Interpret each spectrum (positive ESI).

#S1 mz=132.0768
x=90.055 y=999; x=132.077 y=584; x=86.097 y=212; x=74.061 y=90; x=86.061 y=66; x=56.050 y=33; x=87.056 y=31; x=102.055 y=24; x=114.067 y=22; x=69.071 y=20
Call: Likely Creatine, CN(CC(=O)O)C(=N)N (C4H9N3O2, [M+H]+). Confidence 0.88. RT 0.4 min.
Annotated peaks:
74.061 C3H8NO+
90.055 C3H8NO2+
132.077 C4H10N3O2+ precursor
Chance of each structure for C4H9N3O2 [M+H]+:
Creatine, CN(CC(=O)O)C(=N)N, p=0.88
not listed, p=0.12

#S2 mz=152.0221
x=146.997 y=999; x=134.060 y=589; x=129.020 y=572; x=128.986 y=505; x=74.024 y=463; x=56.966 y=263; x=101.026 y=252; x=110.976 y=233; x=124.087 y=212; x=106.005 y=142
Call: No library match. No confident formula. Low-mass fragments fit 74.024 C2H4NO2+. RT 0.3 min.

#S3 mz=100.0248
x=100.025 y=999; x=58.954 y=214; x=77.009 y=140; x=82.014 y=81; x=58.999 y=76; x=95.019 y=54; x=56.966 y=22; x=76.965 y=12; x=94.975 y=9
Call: Likely magnesium adduct ion: MgC2H6NO2+. Confidence 0.74. RT 0.3 min.

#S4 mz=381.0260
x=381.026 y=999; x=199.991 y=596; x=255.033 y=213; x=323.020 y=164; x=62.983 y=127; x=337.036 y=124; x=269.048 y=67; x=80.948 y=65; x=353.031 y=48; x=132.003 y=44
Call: Ion formula probably C14H10ClF4N2O4+. RT 0.3 min.

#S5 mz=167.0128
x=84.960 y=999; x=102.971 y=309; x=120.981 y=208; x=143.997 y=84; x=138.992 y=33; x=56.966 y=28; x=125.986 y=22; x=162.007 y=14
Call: Likely inorganic or metal-containing ion. Confidence 0.80. RT 0.2 min.

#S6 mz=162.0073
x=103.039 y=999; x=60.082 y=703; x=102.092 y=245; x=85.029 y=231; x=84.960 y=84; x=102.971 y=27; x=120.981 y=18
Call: Likely inorganic or metal-containing ion. This scan alone may not settle the call. Confidence 0.78. RT 0.3 min.

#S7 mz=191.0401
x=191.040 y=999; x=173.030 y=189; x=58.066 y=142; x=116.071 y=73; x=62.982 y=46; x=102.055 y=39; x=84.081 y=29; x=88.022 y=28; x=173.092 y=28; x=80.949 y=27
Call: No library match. No confident formula. Neutral losses: H2O to 173.030. RT 0.4 min.

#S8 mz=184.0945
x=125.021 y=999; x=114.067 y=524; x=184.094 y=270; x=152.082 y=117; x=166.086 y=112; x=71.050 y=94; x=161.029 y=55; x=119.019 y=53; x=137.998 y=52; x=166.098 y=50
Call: Likely Carnitine, C[N+](C)(C)CC(O)CC(=O)O (C7H15NO3, [M+Na]+). This scan alone may not settle the call. Confidence 0.73. RT 0.3 min.
Annotated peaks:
71.050 C4H7O+
125.021 C4H6NaO3+
184.094 C7H15NNaO3+ precursor
Chance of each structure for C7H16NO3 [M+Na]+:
Carnitine, C[N+](C)(C)CC(O)CC(=O)O, p=0.73
not listed, p=0.27

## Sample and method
Sample origin: Homo sapiens
Acquired on: Q Exactive
Extract: methanol-water (4:1)
Clinical group: Alzheimer's disease or chronic illness
Method: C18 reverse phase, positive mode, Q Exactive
Material: blood plasma
Dataset: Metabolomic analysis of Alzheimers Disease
